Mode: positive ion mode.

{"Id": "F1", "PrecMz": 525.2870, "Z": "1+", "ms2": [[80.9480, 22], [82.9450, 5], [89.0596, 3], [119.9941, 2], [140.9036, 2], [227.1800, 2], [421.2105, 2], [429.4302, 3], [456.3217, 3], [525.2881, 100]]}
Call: Ion formula C22H46NaO12+; adduct and structure open. Another ion of the same compound would help confirm this. Eluted at 6.2 min.

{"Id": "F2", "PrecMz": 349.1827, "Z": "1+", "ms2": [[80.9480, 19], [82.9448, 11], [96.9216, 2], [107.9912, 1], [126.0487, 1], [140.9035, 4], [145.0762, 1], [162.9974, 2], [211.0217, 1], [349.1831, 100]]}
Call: Ion formula C14H30NaO8+; adduct and structure open. Another ion of the same compound would help confirm this. Eluted at 6.2 min.

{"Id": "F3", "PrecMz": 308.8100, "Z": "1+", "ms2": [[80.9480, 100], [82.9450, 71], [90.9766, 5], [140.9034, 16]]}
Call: Reads as inorganic or metal-containing ion. Eluted at 6.9 min.

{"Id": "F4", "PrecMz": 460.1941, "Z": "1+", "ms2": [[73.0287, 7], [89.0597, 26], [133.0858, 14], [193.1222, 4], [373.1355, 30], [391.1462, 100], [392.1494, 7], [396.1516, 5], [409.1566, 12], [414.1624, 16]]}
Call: Small ions: 89.0597 C4H9O2+, 73.0287 C3H5O2+. Often a marker: 89.0597 (polyethylene glycol unit); isomers are possible. Eluted at 4.1 min.

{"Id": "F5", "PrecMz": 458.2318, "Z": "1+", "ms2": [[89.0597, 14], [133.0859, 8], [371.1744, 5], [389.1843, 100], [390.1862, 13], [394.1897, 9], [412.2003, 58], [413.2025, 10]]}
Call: Small ions: 133.0859 C6H13O3+, 89.0597 C4H9O2+. Eluted at 4.4 min.

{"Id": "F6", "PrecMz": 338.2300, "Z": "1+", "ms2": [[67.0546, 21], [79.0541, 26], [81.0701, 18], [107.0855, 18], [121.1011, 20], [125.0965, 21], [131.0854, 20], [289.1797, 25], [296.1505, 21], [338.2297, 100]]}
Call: Ion formula probably C17H33NNaO4+. Another ion of the same compound would help confirm this. Eluted at 4.2 min.
Annotated peaks: 338.2297 precursor; 131.0854 C10H11+; 125.0965 C8H13O+; 121.1011 C9H13+; 107.0855 C8H11+; 81.0701 C6H9+; 79.0541 C6H7+; 67.0546 C5H7+

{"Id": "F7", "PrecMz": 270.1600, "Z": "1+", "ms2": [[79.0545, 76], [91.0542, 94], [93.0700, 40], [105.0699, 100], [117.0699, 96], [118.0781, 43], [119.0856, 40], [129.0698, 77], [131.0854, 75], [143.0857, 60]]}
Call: Small ions: 143.0857 C11H11+, 131.0854 C10H11+, 129.0698 C10H9+, 119.0856 C9H11+, 117.0699 C9H9+, 105.0699 C8H9+, 93.0700 C7H9+, 91.0542 C7H7+, 79.0545 C6H7+. Often a marker: 91.0542 (benzyl or tropylium); isomers are possible. Eluted at 4.7 min.

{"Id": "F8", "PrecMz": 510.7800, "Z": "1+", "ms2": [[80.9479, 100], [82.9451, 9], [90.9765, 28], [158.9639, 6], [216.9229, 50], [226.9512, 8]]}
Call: Reads as inorganic or metal-containing ion. Eluted at 7.1 min.

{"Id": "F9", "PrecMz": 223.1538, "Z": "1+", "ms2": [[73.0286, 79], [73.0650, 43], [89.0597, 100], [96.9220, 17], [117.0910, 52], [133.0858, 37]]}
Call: Tentatively 3,6,9,12-Tetraoxatetradecan-1-ol, CCOCCOCCOCCOCCO or a related isomer (C10H22O5, [M+H]+). Likely class: Organooxygen compounds. Eluted at 6.5 min.
Chance of each structure for C10H22O5 [M+H]+: 3,6,9,12-Tetraoxatetradecan-1-ol, CCOCCOCCOCCOCCO: 45%; not listed: 55%
Annotated peaks: 133.0858 C6H13O3+ (C4H10O2 lost); 117.0910 C6H13O2+; 89.0597 C4H9O2+; 73.0650 C4H9O+; 73.0286 C3H5O2+

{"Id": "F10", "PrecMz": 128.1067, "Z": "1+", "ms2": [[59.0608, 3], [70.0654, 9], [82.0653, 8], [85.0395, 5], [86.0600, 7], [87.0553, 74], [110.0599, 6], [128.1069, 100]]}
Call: C7H14NO+; most likely C7H13NO as [M+H]+. No structure assigned. Eluted at 6.2 min.

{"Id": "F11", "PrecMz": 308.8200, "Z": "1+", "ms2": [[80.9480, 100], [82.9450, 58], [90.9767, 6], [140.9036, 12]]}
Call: Reads as inorganic or metal-containing ion. Eluted at 5.8 min.

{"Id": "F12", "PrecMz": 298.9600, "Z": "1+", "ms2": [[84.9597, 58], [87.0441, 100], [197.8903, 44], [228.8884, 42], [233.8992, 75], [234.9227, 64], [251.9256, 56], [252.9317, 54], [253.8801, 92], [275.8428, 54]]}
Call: Reads as inorganic or metal-containing ion. Eluted at 8.2 min.

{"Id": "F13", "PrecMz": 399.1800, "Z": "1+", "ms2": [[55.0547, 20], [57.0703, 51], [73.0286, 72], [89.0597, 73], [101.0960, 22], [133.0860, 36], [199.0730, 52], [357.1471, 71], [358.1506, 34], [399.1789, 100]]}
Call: Small ions: 133.0860 C6H13O3+, 101.0960 C6H13O+, 89.0597 C4H9O2+, 73.0286 C3H5O2+, 57.0703 C4H9+, 55.0547 C4H7+. Often a marker: 133.0860 (polyethylene glycol unit), 89.0597 (polyethylene glycol unit); isomers are possible. Eluted at 4.5 min.

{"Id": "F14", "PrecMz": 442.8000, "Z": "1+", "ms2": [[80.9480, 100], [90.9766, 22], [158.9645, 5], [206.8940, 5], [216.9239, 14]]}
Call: Reads as inorganic or metal-containing ion. Eluted at 8.1 min.

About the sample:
Source given for the study: environmental samples
Instrument: Q Exactive
Preparation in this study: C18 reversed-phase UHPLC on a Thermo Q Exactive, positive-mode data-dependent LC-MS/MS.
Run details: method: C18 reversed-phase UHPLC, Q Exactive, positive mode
Project: EMP 500 Metabolomics
